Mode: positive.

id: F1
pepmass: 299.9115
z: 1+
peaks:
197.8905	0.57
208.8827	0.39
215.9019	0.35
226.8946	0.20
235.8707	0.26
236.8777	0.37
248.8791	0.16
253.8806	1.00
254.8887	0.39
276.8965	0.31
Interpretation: Reads as inorganic or metal-containing ion. tR 14.0 min.

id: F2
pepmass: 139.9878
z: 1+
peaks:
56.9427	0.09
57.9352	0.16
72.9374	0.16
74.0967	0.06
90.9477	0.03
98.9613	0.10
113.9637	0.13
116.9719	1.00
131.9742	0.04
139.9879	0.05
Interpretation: Reads as inorganic or metal-containing ion. tR 14.0 min.

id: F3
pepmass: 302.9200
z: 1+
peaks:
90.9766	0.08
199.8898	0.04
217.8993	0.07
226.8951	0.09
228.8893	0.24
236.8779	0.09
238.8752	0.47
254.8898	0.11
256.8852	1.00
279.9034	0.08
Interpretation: Reads as inorganic or metal-containing ion. tR 14.1 min.

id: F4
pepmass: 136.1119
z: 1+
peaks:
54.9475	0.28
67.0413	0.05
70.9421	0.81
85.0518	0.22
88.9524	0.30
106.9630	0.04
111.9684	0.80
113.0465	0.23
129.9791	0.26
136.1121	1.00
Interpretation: Ion formula probably C9H14N+. Much of the strong signal is not assigned to this ion. tR 14.1 min.

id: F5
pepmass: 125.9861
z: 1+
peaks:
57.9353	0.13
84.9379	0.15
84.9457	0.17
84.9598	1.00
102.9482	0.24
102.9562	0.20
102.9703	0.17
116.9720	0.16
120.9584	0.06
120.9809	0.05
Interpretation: Reads as inorganic or metal-containing ion. tR 14.1 min.

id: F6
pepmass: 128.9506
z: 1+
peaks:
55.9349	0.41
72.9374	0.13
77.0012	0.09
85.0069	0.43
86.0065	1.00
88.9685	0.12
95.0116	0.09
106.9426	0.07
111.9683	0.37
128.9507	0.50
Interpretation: Reads as inorganic or metal-containing ion. tR 14.1 min.

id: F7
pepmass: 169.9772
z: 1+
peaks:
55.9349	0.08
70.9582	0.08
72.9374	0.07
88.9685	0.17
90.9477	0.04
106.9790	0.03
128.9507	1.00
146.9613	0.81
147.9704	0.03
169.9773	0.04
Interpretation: Reads as inorganic or metal-containing ion. tR 14.2 min.

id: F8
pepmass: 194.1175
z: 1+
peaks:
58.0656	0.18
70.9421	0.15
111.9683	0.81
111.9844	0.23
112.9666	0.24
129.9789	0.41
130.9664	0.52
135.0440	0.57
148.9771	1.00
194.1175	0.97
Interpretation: C11H16NO2+; most likely C11H16NO2 as [M]+. No structure assigned. Much of the strong signal is not assigned to this ion. tR 14.2 min.

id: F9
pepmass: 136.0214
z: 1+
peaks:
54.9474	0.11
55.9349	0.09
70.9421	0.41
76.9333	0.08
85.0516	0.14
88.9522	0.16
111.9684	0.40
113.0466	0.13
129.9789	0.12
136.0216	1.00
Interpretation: Reads as inorganic or metal-containing ion. A better scan would help confirm this. tR 14.3 min.

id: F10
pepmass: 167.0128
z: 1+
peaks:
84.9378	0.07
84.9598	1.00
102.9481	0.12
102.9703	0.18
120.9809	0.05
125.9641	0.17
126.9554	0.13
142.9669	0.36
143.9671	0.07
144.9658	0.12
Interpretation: Reads as inorganic or metal-containing ion. tR 14.3 min.

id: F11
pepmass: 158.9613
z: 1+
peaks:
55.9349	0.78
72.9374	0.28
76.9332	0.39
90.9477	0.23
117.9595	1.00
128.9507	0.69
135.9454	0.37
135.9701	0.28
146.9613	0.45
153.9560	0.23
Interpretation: Reads as inorganic or metal-containing ion. tR 14.3 min.

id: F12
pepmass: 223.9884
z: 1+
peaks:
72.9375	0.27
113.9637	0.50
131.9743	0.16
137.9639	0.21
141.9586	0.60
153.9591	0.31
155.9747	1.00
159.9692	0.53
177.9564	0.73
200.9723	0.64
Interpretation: Reads as inorganic or metal-containing ion. tR 14.3 min.

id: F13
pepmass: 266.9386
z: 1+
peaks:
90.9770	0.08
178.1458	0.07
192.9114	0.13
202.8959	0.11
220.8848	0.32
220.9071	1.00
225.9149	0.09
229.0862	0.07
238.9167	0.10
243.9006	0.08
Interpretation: Reads as inorganic or metal-containing ion. tR 14.3 min.

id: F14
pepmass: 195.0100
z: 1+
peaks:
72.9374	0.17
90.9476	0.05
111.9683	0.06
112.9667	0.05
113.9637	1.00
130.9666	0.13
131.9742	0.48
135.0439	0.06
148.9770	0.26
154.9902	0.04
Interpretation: Reads as inorganic or metal-containing ion. tR 14.3 min.

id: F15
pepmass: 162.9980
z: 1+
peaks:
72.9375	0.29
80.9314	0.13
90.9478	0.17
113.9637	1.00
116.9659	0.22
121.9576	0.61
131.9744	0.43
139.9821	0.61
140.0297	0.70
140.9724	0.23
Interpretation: Reads as inorganic or metal-containing ion. tR 14.3 min.

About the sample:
Acquired on: Q Exactive
Run type: blank
Project: ONR Primary - Rat - fecal
Repository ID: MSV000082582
